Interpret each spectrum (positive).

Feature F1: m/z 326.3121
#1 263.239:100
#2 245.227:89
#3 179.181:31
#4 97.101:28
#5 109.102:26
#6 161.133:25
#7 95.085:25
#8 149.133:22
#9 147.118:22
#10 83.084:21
Low-mass fragments fit 109.102 C8H13+, 97.101 C7H13+, 83.084 C6H11+. Formula: undetermined. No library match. Retention time: 785 s.

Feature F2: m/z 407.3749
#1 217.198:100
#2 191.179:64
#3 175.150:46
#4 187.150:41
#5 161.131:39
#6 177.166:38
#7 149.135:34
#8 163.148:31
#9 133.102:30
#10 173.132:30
Formula: undetermined. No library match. Retention time: 765 s.

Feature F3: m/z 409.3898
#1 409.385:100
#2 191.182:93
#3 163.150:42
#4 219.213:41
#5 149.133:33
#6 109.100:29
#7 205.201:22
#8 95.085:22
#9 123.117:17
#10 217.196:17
Low-mass fragments fit 149.133 C11H17+, 123.117 C9H15+. Formula: undetermined. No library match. Retention time: 849 s.

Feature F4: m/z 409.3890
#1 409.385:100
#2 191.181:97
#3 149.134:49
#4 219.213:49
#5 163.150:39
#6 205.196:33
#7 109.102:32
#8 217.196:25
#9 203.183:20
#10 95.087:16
Low-mass fragments fit 149.134 C11H17+, 109.102 C8H13+. Formula: undetermined. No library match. Retention time: 881 s.

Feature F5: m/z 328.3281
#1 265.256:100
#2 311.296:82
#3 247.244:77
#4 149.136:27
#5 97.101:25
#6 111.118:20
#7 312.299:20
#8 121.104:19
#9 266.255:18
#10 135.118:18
Low-mass fragments fit 111.118 C8H15+, 97.101 C7H13+. Formula: undetermined. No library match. Retention time: 874 s.

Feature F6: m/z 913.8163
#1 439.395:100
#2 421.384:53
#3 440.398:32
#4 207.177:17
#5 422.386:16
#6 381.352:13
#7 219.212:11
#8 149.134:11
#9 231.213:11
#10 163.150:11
Formula: undetermined. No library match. Retention time: 849 s.

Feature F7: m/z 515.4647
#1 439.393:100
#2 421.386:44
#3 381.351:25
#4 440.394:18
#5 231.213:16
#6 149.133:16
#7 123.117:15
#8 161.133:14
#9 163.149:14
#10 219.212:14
Low-mass fragments fit 163.149 C12H19+. Formula: undetermined. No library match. Retention time: 849 s.

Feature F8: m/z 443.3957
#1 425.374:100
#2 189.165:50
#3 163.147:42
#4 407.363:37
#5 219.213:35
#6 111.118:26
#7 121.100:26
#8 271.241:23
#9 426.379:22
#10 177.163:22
Low-mass fragments fit 111.118 C8H15+. Formula: undetermined. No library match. Retention time: 815 s.

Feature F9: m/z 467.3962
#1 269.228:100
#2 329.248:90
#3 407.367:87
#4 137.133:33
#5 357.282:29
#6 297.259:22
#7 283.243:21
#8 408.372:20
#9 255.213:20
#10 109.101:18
Low-mass fragments fit 137.133 C10H17+. Formula: undetermined. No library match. Retention time: 839 s.

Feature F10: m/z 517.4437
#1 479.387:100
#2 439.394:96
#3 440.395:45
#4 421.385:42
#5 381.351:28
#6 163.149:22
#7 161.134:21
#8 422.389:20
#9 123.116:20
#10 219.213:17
Precursor loses C6H6 to 439.394. Low-mass fragments fit 163.149 C12H19+. Formula: undetermined. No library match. Retention time: 852 s.

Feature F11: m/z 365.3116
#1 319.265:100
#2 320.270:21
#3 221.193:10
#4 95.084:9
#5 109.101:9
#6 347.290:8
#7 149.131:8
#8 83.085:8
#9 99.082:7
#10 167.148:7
Low-mass fragments fit 83.085 C6H11+. Formula: undetermined. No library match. Retention time: 867 s.

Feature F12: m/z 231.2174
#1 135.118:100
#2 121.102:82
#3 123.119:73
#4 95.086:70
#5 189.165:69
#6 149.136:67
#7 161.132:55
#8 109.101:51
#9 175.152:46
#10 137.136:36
Formula: undetermined. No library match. Retention time: 763 s.

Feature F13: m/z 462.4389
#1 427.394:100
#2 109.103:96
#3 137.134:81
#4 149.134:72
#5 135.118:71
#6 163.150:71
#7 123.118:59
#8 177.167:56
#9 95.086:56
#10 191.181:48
Low-mass fragments fit 135.118 C10H15+, 123.118 C9H15+, 109.103 C8H13+, 95.086 C7H11+. Formula: undetermined. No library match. Retention time: 850 s.

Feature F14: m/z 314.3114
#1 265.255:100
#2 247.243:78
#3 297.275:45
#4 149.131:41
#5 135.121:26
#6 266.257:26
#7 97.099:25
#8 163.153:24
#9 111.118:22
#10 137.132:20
Low-mass fragments fit 111.118 C8H15+, 97.099 C7H13+. Formula: undetermined. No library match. Retention time: 816 s.

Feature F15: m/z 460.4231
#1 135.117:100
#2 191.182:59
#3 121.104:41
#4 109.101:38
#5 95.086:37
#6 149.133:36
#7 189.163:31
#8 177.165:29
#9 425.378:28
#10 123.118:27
Low-mass fragments fit 149.133 C11H17+, 135.117 C10H15+, 123.118 C9H15+. Formula: undetermined. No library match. Retention time: 856 s.

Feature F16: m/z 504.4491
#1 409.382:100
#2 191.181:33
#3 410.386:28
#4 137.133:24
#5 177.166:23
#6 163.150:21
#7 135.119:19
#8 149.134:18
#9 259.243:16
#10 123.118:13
Low-mass fragments fit 137.133 C10H17+, 123.118 C9H15+. Formula: undetermined. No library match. Retention time: 892 s.

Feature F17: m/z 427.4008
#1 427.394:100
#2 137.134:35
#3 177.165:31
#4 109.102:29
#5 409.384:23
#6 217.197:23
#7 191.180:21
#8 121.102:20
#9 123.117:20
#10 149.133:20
Low-mass fragments fit 149.133 C11H17+, 137.134 C10H17+, 123.117 C9H15+, 121.102 C9H13+, 109.102 C8H13+. Candidate ion formulas, none certain: C29H51N2+ (score 0.08, explains 65%). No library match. Retention time: 869 s.

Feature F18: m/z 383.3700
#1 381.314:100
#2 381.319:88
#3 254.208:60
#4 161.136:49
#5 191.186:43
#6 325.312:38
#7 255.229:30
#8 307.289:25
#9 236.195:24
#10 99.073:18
Formula: undetermined. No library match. Retention time: 761 s.

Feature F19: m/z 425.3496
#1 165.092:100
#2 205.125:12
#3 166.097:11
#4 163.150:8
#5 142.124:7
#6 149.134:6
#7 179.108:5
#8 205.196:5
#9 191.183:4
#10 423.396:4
Low-mass fragments fit 163.150 C12H19+, 149.134 C11H17+. Formula: undetermined. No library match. Retention time: 860 s.

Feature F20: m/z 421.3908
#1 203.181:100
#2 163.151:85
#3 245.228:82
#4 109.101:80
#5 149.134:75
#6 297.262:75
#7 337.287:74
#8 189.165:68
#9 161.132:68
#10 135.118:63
Low-mass fragments fit 135.118 C10H15+. Formula: undetermined. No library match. Retention time: 847 s.

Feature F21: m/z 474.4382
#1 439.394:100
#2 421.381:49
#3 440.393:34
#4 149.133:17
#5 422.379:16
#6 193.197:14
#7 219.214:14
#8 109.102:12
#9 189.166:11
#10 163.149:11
Low-mass fragments fit 163.149 C12H19+, 149.133 C11H17+, 109.102 C8H13+. Formula: undetermined. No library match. Retention time: 854 s.

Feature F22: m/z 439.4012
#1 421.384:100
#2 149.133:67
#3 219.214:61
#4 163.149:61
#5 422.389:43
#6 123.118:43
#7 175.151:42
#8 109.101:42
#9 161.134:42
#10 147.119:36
Low-mass fragments fit 163.149 C12H19+, 149.133 C11H17+, 123.118 C9H15+. Formula: undetermined. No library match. Retention time: 846 s.

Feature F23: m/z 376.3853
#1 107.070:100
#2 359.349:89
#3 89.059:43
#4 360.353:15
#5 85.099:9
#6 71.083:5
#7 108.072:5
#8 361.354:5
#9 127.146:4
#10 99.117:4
Low-mass fragments fit 107.070 C4H11O3+, 89.059 C4H9O2+. Commonly read as 89.059 (polyethylene glycol unit), though other structures fit. Formula: undetermined. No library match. Retention time: 806 s.

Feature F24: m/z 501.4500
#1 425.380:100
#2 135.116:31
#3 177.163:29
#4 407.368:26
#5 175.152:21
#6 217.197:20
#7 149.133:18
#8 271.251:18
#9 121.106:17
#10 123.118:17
Low-mass fragments fit 149.133 C11H17+, 123.118 C9H15+. Formula: undetermined. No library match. Retention time: 764 s.

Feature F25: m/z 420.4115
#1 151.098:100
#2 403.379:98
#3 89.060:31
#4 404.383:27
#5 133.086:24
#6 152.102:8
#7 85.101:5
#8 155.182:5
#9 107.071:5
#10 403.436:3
Low-mass fragments fit 89.060 C4H9O2+, 85.101 C6H13+. Commonly read as 89.060 (polyethylene glycol unit), though other structures fit. Formula: undetermined. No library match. Retention time: 802 s.

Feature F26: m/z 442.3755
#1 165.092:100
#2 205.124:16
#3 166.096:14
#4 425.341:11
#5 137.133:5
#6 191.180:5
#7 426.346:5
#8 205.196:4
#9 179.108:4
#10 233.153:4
Tentative composition C30H49O2+. What was isolated is the M+1 isotope of that ion. Estimated probability 0.63. Retention time: 866 s.

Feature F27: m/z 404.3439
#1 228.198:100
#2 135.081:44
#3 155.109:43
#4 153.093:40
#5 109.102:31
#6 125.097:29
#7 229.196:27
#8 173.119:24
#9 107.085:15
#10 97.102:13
Low-mass fragments fit 125.097 C8H13O+, 109.102 C8H13+, 97.102 C7H13+. Formula: undetermined. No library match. Retention time: 808 s.

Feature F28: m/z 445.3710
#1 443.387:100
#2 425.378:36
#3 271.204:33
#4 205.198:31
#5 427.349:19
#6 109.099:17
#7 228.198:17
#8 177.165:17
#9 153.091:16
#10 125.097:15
Tentative composition C29H49O3+. A better scan would help confirm this. Some main peaks are unassigned, so the spectrum may be mixed. Retention time: 808 s.

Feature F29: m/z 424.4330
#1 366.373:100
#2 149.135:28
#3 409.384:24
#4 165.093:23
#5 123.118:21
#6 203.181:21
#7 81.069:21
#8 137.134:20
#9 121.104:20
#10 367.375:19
Low-mass fragments fit 123.118 C9H15+. Formula: undetermined. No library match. Retention time: 871 s.

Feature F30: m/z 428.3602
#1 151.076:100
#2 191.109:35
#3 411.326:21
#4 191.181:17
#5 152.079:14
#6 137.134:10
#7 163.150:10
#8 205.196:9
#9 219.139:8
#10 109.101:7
Low-mass fragments fit 137.134 C10H17+. Formula: undetermined. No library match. Retention time: 802 s.

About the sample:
Organism: Euphorbia amygdaloides
Mass spectrometer: Maxis II q-TOF
Preparation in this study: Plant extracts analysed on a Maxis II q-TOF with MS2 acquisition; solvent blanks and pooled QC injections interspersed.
Material: stem
Project: Various plant parts
